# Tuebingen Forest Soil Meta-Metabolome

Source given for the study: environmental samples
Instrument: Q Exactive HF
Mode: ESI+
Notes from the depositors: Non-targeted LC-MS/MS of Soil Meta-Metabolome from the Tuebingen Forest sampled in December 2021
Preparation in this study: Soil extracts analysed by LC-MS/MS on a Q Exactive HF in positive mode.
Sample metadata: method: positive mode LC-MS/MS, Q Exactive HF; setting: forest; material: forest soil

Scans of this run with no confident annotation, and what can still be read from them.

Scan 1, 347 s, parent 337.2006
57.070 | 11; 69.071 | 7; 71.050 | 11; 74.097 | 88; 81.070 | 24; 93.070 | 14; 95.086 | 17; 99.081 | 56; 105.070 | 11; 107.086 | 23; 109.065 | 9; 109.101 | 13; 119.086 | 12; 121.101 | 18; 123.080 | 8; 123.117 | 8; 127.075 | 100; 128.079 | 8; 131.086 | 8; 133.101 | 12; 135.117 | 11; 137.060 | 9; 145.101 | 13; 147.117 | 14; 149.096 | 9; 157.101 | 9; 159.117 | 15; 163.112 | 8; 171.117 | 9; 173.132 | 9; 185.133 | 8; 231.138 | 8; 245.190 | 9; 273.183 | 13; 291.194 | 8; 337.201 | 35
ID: Ion C19H29O5+, likely [M+H]+ of C19H28O5; structure open. Estimated probability 0.72.
Fragment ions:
  57.070: C4H9+
  69.071: C5H9+
  71.050: C4H7O+
  81.070: C6H9+
  93.070: C7H9+
  95.086: C7H11+
  99.081: C6H11O+
  105.070: C8H9+
  107.086: C8H11+
  109.065: C7H9O+
  109.101: C8H13+
  119.086: C9H11+
  123.080: C8H11O+
  123.117: C9H15+
  127.075: C7H11O2+
  135.117: C10H15+
  137.060: C8H9O2+
  157.101: C12H13+ loss of C7H16O5
  163.112: C11H15O+ loss of C8H14O4
  171.117: C13H15+ loss of C6H14O5
  173.132: C13H17+ loss of C6H12O5
  185.133: C14H17+ loss of C5H12O5
  231.138: C15H19O2+ loss of C4H10O3
  245.190: C17H25O+ loss of C2H4O4
  337.201: precursor

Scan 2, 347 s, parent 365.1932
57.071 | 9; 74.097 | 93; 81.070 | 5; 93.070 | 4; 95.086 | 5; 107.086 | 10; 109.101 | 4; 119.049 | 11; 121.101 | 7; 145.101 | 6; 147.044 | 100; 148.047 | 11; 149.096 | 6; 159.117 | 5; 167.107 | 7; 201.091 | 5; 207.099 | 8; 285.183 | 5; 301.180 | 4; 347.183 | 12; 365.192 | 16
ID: Ion formula probably C18H30NaO6+. This spectrum alone may not be enough to confirm it. Estimated probability 0.59.
Fragment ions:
  57.071: C4H9+
  81.070: C6H9+
  93.070: C7H9+
  95.086: C7H11+
  107.086: C8H11+
  109.101: C8H13+
  119.049: C8H7O+
  147.044: C9H7O2+
  167.107: C10H15O2+ loss of C8H15NaO4
  207.099: C10H16NaO3+ loss of C8H14O3
  285.183: C17H26NaO2+ loss of CH4O4
  347.183: C18H28NaO5+ loss of H2O
  365.192: precursor

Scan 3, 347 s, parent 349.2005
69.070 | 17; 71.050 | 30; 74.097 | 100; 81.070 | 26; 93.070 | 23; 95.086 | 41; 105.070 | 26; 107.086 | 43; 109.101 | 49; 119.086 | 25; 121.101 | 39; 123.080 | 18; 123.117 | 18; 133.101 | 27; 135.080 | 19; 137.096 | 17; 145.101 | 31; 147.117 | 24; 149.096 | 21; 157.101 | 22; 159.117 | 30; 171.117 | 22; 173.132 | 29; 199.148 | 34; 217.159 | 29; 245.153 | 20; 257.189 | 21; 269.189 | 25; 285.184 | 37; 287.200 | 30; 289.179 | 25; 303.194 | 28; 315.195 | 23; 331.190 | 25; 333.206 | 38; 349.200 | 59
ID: Ion C20H29O5+, likely [M+H]+ of C20H28O5; structure open. Estimated probability 0.74.
Fragment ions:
  69.070: C5H9+
  71.050: C4H7O+
  81.070: C6H9+
  93.070: C7H9+
  95.086: C7H11+
  105.070: C8H9+
  107.086: C8H11+
  109.101: C8H13+
  119.086: C9H11+
  123.080: C8H11O+
  123.117: C9H15+
  135.080: C9H11O+
  137.096: C9H13O+
  157.101: C12H13+ loss of C8H16O5
  171.117: C13H15+ loss of C7H14O5
  173.132: C13H17+ loss of C7H12O5
  199.148: C15H19+ loss of C5H10O5
  217.159: C15H21O+ loss of C5H8O4
  245.153: C16H21O2+ loss of C4H8O3
  331.190: C20H27O4+ loss of H2O
  349.200: precursor

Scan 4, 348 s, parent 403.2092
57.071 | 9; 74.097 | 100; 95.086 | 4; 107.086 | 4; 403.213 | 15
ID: Ion C21H32NaO6+, likely [M+Na]+ of C21H32O6; structure open. Some main peaks are unassigned, so the spectrum may be mixed.

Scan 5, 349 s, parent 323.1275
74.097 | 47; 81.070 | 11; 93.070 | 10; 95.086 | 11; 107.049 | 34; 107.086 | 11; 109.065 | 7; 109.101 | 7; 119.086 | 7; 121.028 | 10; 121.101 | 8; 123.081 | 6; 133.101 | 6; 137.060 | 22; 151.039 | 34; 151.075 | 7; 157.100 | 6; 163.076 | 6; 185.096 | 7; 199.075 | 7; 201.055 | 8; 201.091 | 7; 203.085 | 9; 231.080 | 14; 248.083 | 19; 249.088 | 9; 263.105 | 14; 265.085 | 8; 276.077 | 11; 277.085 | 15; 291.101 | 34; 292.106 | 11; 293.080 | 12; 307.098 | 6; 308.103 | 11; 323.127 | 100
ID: Ion formula C20H19O4+; adduct and structure open. Estimated probability 1.00.
Fragment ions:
  81.070: C6H9+
  93.070: C7H9+
  95.086: C7H11+
  107.049: C7H7O+
  107.086: C8H11+
  109.065: C7H9O+
  109.101: C8H13+
  119.086: C9H11+
  121.028: C7H5O2+
  123.081: C8H11O+
  137.060: C8H9O2+ loss of C12H10O2
  151.039: C8H7O3+ loss of C12H12O
  151.075: C9H11O2+ loss of C11H8O2
  157.100: C12H13+ loss of C8H6O4
  163.076: C10H11O2+ loss of C10H8O2
  185.096: C13H13O+ loss of C7H6O3
  199.075: C13H11O2+ loss of C7H8O2
  201.055: C12H9O3+ loss of C8H10O
  201.091: C13H13O2+ loss of C7H6O2
  203.085: C16H11+ loss of C4H8O4
  231.080: C17H11O+ loss of C3H8O3
  248.083: C17H12O2+•
  293.080: C18H13O4+ loss of C2H6
  307.098: C19H15O4+ loss of CH4
  323.127: precursor

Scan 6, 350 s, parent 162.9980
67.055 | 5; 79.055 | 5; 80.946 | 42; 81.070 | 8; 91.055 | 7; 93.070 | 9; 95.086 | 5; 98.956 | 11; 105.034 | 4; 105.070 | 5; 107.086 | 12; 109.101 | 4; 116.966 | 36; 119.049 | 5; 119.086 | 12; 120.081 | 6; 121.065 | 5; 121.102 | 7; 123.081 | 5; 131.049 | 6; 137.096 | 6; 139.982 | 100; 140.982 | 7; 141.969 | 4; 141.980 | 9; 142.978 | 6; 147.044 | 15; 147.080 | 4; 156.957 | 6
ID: Likely inorganic or metal-containing ion. A better scan would help confirm this. Estimated probability 0.78.

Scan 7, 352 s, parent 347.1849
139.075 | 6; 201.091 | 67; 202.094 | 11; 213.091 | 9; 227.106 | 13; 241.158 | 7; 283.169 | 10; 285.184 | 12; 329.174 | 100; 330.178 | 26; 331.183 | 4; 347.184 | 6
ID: Ion C20H27O5+, likely [M+H]+ of C20H26O5; structure open.

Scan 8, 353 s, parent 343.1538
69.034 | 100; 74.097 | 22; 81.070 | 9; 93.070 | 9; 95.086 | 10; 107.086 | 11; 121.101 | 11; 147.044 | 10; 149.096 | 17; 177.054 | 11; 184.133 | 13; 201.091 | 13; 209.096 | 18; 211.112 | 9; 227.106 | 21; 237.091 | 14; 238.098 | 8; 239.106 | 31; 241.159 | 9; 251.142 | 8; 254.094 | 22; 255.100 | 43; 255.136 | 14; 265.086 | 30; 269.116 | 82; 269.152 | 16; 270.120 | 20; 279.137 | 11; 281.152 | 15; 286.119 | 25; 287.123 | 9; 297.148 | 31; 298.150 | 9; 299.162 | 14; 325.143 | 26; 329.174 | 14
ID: Ion C20H23O5+, likely [M+H]+ of C20H22O5; structure open. Estimated probability 0.82.
Fragment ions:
  69.034: C4H5O+
  81.070: C6H9+
  93.070: C7H9+
  95.086: C7H11+
  107.086: C8H11+
  147.044: C9H7O2+ loss of C11H16O3
  177.054: C10H9O3+ loss of C10H14O2
  201.091: C13H13O2+ loss of C7H10O3
  209.096: C15H13O+ loss of C5H10O4
  211.112: C15H15O+ loss of C5H8O4
  227.106: C15H15O2+ loss of C5H8O3
  237.091: C16H13O2+ loss of C4H10O3
  239.106: C16H15O2+ loss of C4H8O3
  241.159: C17H21O+ loss of C3H2O4
  254.094: C16H14O3+•
  265.086: C17H13O3+ loss of C3H10O2
  286.119: C17H18O4+•
  297.148: C19H21O3+ loss of CH2O2

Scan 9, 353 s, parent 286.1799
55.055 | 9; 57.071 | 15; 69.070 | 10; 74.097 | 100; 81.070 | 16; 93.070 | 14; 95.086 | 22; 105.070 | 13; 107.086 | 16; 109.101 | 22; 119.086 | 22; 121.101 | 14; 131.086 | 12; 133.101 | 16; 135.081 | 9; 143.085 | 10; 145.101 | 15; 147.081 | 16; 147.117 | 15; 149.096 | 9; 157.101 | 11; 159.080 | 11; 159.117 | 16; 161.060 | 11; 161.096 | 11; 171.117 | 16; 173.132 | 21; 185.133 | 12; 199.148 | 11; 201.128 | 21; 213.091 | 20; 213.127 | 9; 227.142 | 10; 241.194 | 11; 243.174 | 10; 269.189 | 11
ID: Ion formula probably C18H24NO2+. Estimated probability 0.78.
Fragment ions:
  55.055: C4H7+
  57.071: C4H9+
  69.070: C5H9+
  74.097: C4H12N+
  81.070: C6H9+
  93.070: C7H9+ loss of C11H15NO2
  95.086: C7H11+ loss of C11H13NO2
  105.070: C8H9+ loss of C10H15NO2
  107.086: C8H11+ loss of C10H13NO2
  109.101: C8H13+ loss of C10H11NO2
  119.086: C9H11+ loss of C9H13NO2
  135.081: C9H11O+ loss of C9H13NO
  143.085: C11H11+ loss of C7H13NO2
  157.101: C12H13+ loss of C6H11NO2
  159.080: C11H11O+ loss of C7H13NO
  161.060: C10H9O2+ loss of C8H15N
  161.096: C11H13O+ loss of C7H11NO
  171.117: C13H15+ loss of C5H9NO2
  173.132: C13H17+ loss of C5H7NO2
  185.133: C14H17+ loss of C4H7NO2
  199.148: C15H19+ loss of C3H5NO2
  201.128: C14H17O+ loss of C4H7NO
  213.091: C14H13O2+ loss of C4H11N
  213.127: C15H17O+ loss of C3H7NO

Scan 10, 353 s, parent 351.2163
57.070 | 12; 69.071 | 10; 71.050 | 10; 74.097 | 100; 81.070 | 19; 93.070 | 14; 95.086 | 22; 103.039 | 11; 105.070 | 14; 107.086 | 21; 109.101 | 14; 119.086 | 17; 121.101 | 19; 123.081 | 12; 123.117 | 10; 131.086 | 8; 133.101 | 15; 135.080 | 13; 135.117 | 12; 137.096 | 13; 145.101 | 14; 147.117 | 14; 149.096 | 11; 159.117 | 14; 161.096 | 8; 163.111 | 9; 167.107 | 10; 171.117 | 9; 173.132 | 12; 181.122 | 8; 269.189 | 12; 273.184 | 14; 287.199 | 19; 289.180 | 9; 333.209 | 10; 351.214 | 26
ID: Ion C20H31O5+, likely [M+H]+ of C20H30O5; structure open. Estimated probability 0.84.
Fragment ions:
  57.070: C4H9+
  69.071: C5H9+
  71.050: C4H7O+
  81.070: C6H9+
  93.070: C7H9+
  95.086: C7H11+
  103.039: C4H7O3+
  105.070: C8H9+
  107.086: C8H11+
  109.101: C8H13+
  119.086: C9H11+
  123.081: C8H11O+
  123.117: C9H15+
  135.080: C9H11O+
  135.117: C10H15+
  137.096: C9H13O+
  161.096: C11H13O+ loss of C9H18O4
  163.111: C11H15O+ loss of C9H16O4
  167.107: C10H15O2+ loss of C10H16O3
  171.117: C13H15+ loss of C7H16O5
  173.132: C13H17+ loss of C7H14O5
  181.122: C11H17O2+ loss of C9H14O3
  289.180: C18H25O3+ loss of C2H6O2
  351.214: precursor

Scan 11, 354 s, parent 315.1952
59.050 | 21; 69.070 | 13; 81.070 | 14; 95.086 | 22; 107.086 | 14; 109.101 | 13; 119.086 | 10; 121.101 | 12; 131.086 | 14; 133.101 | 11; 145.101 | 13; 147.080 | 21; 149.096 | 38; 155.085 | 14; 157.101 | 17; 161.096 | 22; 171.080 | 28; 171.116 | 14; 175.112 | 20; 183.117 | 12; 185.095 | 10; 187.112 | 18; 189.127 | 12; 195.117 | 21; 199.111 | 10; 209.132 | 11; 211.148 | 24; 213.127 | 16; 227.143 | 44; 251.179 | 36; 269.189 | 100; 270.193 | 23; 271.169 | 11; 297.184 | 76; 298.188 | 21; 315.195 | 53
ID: Ion formula C20H27O3+; adduct and structure open. Estimated probability 1.00.
Fragment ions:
  59.050: C3H7O+
  69.070: C5H9+
  81.070: C6H9+
  95.086: C7H11+
  107.086: C8H11+
  109.101: C8H13+
  119.086: C9H11+ loss of C11H16O3
  155.085: C12H11+ loss of C8H16O3
  157.101: C12H13+ loss of C8H14O3
  161.096: C11H13O+ loss of C9H14O2
  171.080: C12H11O+ loss of C8H16O2
  171.116: C13H15+ loss of C7H12O3
  175.112: C12H15O+ loss of C8H12O2
  183.117: C14H15+ loss of C6H12O3
  185.095: C13H13O+ loss of C7H14O2
  187.112: C13H15O+ loss of C7H12O2
  189.127: C13H17O+ loss of C7H10O2
  195.117: C15H15+ loss of C5H12O3
  199.111: C14H15O+ loss of C6H12O2
  209.132: C16H17+ loss of C4H10O3
  211.148: C16H19+ loss of C4H8O3
  213.127: C15H17O+ loss of C5H10O2
  227.143: C16H19O+ loss of C4H8O2
  315.195: precursor
Structure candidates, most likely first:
  CC(C)c1ccc2c(c1)C(=O)CC1C(C)(C(=O)O)CCCC21C as [M+H]+, p=0.14
  CC(C)(O)c1ccc2c(c1)C(O)CC1C(C)(C(=O)O)CCCC21C as [M+H-H2O]+, p=0.06
  none of these, p=0.80

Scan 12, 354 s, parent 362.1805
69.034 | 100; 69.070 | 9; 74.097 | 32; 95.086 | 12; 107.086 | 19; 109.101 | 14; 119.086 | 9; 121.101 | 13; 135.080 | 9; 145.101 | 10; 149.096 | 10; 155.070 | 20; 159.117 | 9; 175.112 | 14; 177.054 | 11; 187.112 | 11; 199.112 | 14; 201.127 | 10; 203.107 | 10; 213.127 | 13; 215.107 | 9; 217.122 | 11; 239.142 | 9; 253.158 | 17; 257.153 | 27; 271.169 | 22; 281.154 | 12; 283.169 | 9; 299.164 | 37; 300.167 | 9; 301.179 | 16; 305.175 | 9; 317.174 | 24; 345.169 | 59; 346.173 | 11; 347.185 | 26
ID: Ion formula probably C16H28NO8+. Estimated probability 0.79.
Fragment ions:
  69.034: C4H5O+
  69.070: C5H9+
  95.086: C7H11+
  107.086: C8H11+
  109.101: C8H13+
  119.086: C9H11+
  135.080: C9H11O+
  155.070: C8H11O3+
  175.112: C12H15O+ loss of C4H13NO7
  177.054: C10H9O3+ loss of C6H19NO5
  187.112: C13H15O+ loss of C3H13NO7
  199.112: C14H15O+ loss of C2H13NO7
  201.127: C14H17O+ loss of C2H11NO7
  203.107: C13H15O2+ loss of C3H13NO6
  213.127: C15H17O+ loss of CH11NO7
  215.107: C14H15O2+ loss of C2H13NO6
  217.122: C14H17O2+ loss of C2H11NO6

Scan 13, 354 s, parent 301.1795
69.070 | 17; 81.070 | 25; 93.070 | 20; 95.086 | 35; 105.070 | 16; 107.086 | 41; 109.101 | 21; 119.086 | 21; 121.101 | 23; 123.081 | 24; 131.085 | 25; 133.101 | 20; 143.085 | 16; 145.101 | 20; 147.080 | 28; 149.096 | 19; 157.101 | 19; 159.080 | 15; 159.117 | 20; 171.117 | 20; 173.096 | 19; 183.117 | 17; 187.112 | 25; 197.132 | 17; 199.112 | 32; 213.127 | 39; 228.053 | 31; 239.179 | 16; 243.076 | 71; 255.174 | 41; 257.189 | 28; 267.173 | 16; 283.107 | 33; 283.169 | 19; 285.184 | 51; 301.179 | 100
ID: Ion formula C19H25O3+; adduct and structure open. Estimated probability 1.00.
Fragment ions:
  69.070: C5H9+
  81.070: C6H9+
  93.070: C7H9+
  95.086: C7H11+
  105.070: C8H9+ loss of C11H16O3
  107.086: C8H11+ loss of C11H14O3
  109.101: C8H13+ loss of C11H12O3
  119.086: C9H11+ loss of C10H14O3
  123.081: C8H11O+ loss of C11H14O2
  143.085: C11H11+ loss of C8H14O3
  157.101: C12H13+ loss of C7H12O3
  159.080: C11H11O+ loss of C8H14O2
  171.117: C13H15+ loss of C6H10O3
  173.096: C12H13O+ loss of C7H12O2
  183.117: C14H15+ loss of C5H10O3
  187.112: C13H15O+ loss of C6H10O2
  197.132: C15H17+ loss of C4H8O3
  199.112: C14H15O+ loss of C5H10O2
  213.127: C15H17O+ loss of C4H8O2
  239.179: C18H23+ loss of CH2O3
  255.174: C18H23O+ loss of CH2O2
  283.169: C19H23O2+ loss of H2O
  301.179: precursor

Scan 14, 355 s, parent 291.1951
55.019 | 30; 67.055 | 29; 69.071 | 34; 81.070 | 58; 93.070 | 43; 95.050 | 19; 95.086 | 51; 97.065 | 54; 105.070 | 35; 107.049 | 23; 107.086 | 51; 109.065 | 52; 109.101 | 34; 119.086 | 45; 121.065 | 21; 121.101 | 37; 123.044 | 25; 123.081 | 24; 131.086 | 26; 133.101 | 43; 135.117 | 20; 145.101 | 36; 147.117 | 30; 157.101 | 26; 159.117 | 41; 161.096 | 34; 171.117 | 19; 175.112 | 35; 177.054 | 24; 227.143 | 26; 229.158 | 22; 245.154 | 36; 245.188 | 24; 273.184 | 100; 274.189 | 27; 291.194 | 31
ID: Ion formula C18H27O3+; adduct and structure open. Estimated probability 1.00.
Fragment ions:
  55.019: C3H3O+
  67.055: C5H7+
  69.071: C5H9+
  81.070: C6H9+
  93.070: C7H9+ loss of C11H18O3
  95.050: C6H7O+ loss of C12H20O2
  95.086: C7H11+ loss of C11H16O3
  97.065: C6H9O+ loss of C12H18O2
  105.070: C8H9+ loss of C10H18O3
  107.049: C7H7O+ loss of C11H20O2
  107.086: C8H11+ loss of C10H16O3
  109.065: C7H9O+ loss of C11H18O2
  109.101: C8H13+ loss of C10H14O3
  119.086: C9H11+ loss of C9H16O3
  121.065: C8H9O+ loss of C10H18O2
  123.044: C7H7O2+ loss of C11H20O
  123.081: C8H11O+ loss of C10H16O2
  135.117: C10H15+ loss of C8H12O3
  157.101: C12H13+ loss of C6H14O3
  161.096: C11H13O+ loss of C7H14O2
  171.117: C13H15+ loss of C5H12O3
  175.112: C12H15O+ loss of C6H12O2
  177.054: C10H9O3+ loss of C8H18
  227.143: C16H19O+ loss of C2H8O2
  229.158: C16H21O+ loss of C2H6O2
  245.154: C16H21O2+ loss of C2H6O
  291.194: precursor

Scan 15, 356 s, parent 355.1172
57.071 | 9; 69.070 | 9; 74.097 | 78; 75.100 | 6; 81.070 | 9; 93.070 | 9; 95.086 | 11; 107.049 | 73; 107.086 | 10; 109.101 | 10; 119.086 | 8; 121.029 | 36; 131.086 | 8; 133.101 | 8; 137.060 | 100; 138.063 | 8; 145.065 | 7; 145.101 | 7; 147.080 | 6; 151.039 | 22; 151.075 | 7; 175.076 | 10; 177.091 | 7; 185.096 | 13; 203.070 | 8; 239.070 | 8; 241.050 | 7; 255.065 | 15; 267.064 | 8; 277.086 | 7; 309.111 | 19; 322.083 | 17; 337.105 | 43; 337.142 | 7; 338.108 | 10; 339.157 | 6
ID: Ion C20H19O6+, likely [M+H]+ of C20H18O6; structure open. Estimated probability 0.83.
Fragment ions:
  57.071: C4H9+
  69.070: C5H9+
  81.070: C6H9+
  93.070: C7H9+
  95.086: C7H11+
  107.049: C7H7O+
  107.086: C8H11+
  109.101: C8H13+
  119.086: C9H11+
  121.029: C7H5O2+
  137.060: C8H9O2+
  145.065: C10H9O+
  151.039: C8H7O3+
  151.075: C9H11O2+
  175.076: C11H11O2+ loss of C9H8O4
  177.091: C11H13O2+ loss of C9H6O4
  185.096: C13H13O+ loss of C7H6O5
  203.070: C12H11O3+ loss of C8H8O3
  239.070: C15H11O3+ loss of C5H8O3
  241.050: C14H9O4+ loss of C6H10O2
  255.065: C15H11O4+ loss of C5H8O2
  277.086: C18H13O3+ loss of C2H6O3
  322.083: C19H14O5+•

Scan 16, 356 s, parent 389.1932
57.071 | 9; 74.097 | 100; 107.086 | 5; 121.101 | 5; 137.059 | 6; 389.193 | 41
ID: Ion C20H30NaO6+, likely [M+Na]+ of C20H30O6; structure open. Some main peaks are unassigned, so the spectrum may be mixed.
